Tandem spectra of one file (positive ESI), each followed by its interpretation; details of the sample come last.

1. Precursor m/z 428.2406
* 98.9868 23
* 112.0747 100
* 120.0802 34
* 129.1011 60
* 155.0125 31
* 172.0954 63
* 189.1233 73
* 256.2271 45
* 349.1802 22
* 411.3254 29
By mass alone: 120.0802 C8H10N+. RT = 5.0 min

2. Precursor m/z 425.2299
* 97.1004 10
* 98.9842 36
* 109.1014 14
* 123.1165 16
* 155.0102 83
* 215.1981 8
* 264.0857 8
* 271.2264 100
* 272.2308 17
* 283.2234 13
Ion formula probably C19H38O8P+. Likely class: Glycerophospholipids. (p = 0.87). RT = 5.5 min.
Annotated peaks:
97.1004: C7H13+
98.9842: H4O4P+
109.1014: C8H13+
123.1165: C9H15+
155.0102: C3H8O5P+
271.2264: C16H31O3+

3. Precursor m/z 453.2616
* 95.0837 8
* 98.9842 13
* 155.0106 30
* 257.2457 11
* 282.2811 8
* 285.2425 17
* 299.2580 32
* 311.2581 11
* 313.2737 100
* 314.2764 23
C21H42O8P+; most likely C21H41O8P as [M+H]+. No structure assigned. Likely class: Glycerophospholipids. (p = 0.76). RT = 6.3 min.
Annotated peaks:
98.9842: H4O4P+
155.0106: C3H8O5P+
257.2457: C16H33O2+
285.2425: C17H33O3+
299.2580: C18H35O3+
311.2581: C19H35O3+
313.2737: C19H37O3+

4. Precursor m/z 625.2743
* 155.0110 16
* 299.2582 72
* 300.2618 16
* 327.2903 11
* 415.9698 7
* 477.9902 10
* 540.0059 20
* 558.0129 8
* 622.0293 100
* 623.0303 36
C24H51O14P2+; most likely C24H50O14P2 as [M+H]+. No structure assigned. Much of the strong signal is not assigned to this ion. RT = 6.4 min

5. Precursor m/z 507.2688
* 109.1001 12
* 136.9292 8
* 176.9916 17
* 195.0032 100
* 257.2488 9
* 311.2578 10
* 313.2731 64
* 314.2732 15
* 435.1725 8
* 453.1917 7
Probably LPG 16:0, C22H45O9P, as [M+Na]+. (p = 0.79). RT = 6.5 min.
Annotated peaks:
109.1001: C8H13+
176.9916: C3H7NaO5P+
195.0032: C3H9NaO6P+
257.2488: C16H33O2+
311.2578: C19H35O3+
313.2731: C19H37O3+
435.1725: C17H33NaO9P+ (C5H12 lost)

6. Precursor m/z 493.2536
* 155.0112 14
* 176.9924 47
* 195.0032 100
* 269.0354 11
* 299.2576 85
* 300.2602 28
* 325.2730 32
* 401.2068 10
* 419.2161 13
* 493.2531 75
Probably LPG 15:0, C21H43O9P, as [M+Na]+. (p = 0.88). RT = 6.5 min.
Annotated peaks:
155.0112: C3H8O5P+
176.9924: C3H7NaO5P+
195.0032: C3H9NaO6P+
299.2576: C18H35O3+
325.2730: C20H37O3+
419.2161: C18H37NaO7P+ (C3H6O2 lost)
493.2531: C21H43NaO9P+ (precursor)

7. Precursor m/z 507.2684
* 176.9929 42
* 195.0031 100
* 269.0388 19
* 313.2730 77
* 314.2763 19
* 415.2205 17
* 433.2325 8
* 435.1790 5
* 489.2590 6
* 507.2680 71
Probably LPG 16:0, C22H45O9P, as [M+Na]+. (p = 0.89). RT = 6.5 min.
Annotated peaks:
176.9929: C3H7NaO5P+
195.0031: C3H9NaO6P+
313.2730: C19H37O3+
415.2205: C19H37NaO6P+ (C3H8O3 lost)
489.2590: C22H43NaO8P+ (H2O lost)
507.2680: C22H45NaO9P+ (precursor)

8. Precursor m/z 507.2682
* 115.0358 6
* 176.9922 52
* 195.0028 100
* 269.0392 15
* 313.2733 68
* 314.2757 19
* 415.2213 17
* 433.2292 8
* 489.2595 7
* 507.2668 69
Probably LPG 16:0, C22H45O9P, as [M+Na]+. (p = 0.90). RT = 6.5 min.
Annotated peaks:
115.0358: C3H8NaO3+
176.9922: C3H7NaO5P+
195.0028: C3H9NaO6P+
313.2733: C19H37O3+
489.2595: C22H43NaO8P+ (H2O lost)
507.2668: C22H45NaO9P+ (precursor)

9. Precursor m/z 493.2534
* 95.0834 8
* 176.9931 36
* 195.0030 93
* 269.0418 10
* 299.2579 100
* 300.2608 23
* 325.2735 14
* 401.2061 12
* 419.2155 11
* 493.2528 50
Probably LPG 15:0, C21H43O9P, as [M+Na]+. (p = 0.89). RT = 6.6 min.
Annotated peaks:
176.9931: C3H7NaO5P+
195.0030: C3H9NaO6P+
299.2579: C18H35O3+
325.2735: C20H37O3+
419.2155: C18H37NaO7P+ (C3H6O2 lost)
493.2528: C21H43NaO9P+ (precursor)

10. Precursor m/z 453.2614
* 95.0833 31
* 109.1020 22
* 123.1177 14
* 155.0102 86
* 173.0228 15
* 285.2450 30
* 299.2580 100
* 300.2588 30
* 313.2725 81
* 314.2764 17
Ion formula probably C21H42O8P+. Likely class: Glycerophospholipids. (p = 0.65). RT = 6.6 min.
Annotated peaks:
109.1020: C8H13+
123.1177: C9H15+
155.0102: C3H8O5P+
299.2580: C18H35O3+
313.2725: C19H37O3+

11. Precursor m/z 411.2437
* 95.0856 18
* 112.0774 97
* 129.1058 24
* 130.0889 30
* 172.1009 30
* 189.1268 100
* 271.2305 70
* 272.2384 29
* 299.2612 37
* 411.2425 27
By mass alone: 95.0856 C7H11+. RT = 6.9 min

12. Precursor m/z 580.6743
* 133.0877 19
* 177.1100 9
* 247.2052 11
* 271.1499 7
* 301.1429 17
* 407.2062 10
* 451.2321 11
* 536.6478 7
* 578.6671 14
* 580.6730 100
Unassigned. RT = 6.9 min

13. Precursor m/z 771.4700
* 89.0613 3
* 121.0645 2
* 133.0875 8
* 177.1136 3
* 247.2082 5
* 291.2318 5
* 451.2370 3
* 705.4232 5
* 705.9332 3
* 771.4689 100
Unknown. RT = 7.0 min

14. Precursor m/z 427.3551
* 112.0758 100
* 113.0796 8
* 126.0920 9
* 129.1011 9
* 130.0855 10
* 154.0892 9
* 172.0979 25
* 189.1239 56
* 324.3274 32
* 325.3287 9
By mass alone: 126.0920 C7H12NO+, 112.0758 C6H10NO+. Formula candidates: C24H47N2O4+ 0.13. RT = 7.0 min

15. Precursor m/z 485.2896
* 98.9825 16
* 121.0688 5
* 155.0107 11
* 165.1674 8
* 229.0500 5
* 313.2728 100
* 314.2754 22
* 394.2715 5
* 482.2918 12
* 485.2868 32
Probably LPG 16:0, C22H45O9P, as [M+H]+. (p = 0.75). RT = 7.1 min.
Annotated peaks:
155.0107: C3H8O5P+
313.2728: C19H37O3+
485.2868: C22H46O9P+ (precursor)

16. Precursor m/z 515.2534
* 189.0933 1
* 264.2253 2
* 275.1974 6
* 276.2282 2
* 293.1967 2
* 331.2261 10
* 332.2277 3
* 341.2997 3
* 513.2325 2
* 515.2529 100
Unassigned. RT = 7.4 min

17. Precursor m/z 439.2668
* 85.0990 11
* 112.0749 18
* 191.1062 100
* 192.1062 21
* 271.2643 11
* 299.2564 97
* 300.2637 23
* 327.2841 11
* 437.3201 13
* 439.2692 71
No confident match or formula. RT = 7.5 min

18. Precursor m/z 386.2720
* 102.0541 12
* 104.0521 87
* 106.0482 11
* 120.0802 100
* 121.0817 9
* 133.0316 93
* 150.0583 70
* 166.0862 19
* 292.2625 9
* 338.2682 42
Probably FA 16:1 amide of methionine, C21H39NO3S, as [M+H]+. (p = 0.73). RT = 7.6 min.
Annotated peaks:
102.0541: C4H8NO2+
104.0521: C4H10NS+
120.0802: C8H10N+
133.0316: C5H9O2S+
150.0583: C5H12NO2S+
166.0862: C9H12NO2+
292.2625: C19H34NO+ (C2H6O2S lost)
338.2682: C20H36NO3+ (CH4S lost)

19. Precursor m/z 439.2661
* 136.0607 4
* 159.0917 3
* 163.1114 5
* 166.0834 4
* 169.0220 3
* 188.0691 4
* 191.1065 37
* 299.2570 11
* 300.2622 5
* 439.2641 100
By mass alone: 159.0917 C10H11N2+. RT = 7.6 min

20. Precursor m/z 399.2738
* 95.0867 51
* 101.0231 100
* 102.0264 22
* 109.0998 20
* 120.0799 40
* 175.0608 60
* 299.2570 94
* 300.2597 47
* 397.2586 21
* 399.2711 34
By mass alone: 120.0799 C8H10N+, 101.0231 C4H5O3+. RT = 7.6 min

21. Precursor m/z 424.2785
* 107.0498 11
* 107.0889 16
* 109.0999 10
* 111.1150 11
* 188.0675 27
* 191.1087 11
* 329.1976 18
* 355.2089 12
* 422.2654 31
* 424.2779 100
By mass alone: 107.0498 C7H7O+. RT = 7.8 min

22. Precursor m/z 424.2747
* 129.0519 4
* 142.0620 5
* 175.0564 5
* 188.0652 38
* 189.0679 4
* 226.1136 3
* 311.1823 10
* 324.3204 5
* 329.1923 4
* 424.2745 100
Unassigned. RT = 7.9 min

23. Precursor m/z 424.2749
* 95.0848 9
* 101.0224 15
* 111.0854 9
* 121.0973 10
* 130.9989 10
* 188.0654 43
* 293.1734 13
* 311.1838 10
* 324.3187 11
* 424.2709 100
By mass alone: 101.0224 C4H5O3+, 95.0848 C7H11+. RT = 7.9 min

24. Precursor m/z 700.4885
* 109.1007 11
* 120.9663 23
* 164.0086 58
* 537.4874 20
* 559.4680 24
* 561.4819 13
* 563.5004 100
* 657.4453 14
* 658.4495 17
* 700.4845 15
Probably PE 31:0, C36H72NO8P, as [M+Na]+. This scan alone may not settle the call. (p = 0.85). RT = 8.4 min.
Annotated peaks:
109.1007: C8H13+
164.0086: C2H8NNaO4P+
559.4680: C34H64NaO4+
561.4819: C34H66NaO4+
563.5004: C34H68NaO4+
657.4453: C34H67NaO8P+ (C2H5N lost)
700.4845: C36H72NNaO8P+ (precursor)

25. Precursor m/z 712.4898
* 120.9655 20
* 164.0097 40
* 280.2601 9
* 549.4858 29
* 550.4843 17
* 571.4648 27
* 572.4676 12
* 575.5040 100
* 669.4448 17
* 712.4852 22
C37H72NNaO8P+; most likely C37H72NO8P as [M+Na]+. No structure assigned. Likely class: Glycerophospholipids. (p = 0.89). RT = 8.7 min.
Annotated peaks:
280.2601: C16H35NNaO+
669.4448: C35H67NaO8P+ (C2H5N lost)
712.4852: C37H72NNaO8P+ (precursor)

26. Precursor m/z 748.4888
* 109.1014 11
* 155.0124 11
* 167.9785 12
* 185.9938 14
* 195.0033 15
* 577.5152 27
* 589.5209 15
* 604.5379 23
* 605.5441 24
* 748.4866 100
By mass alone: 109.1014 C8H13+. RT = 8.8 min

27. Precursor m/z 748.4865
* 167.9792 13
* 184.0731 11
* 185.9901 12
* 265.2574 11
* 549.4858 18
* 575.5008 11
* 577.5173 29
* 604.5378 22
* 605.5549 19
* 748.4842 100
Unassigned. RT = 8.8 min

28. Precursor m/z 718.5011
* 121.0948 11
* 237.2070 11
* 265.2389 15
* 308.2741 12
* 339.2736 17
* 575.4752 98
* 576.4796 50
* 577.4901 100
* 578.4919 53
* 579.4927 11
C38H73NO9P+; most likely C38H72NO9P as [M+H]+. No structure assigned. RT = 9.0 min

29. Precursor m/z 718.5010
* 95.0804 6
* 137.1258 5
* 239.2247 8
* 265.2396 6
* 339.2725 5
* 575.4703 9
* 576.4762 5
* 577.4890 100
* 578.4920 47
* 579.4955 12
Ion formula probably C38H73NO9P+. RT = 9.3 min

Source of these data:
Organisms in the study include: Staphylococcus aureus, Staphylococcus haemolyticus, Acinetobacter pittii, Pantoea conspicua
Mass spectrometer: maXis
Extract: 50% methanol
Method: C18 reversed phase, positive mode, maXis Impact
Material: bacterial isolate extract
Project: Metabolome vs Metagenome Project
Keywords: Bacteria, ISS
Accession: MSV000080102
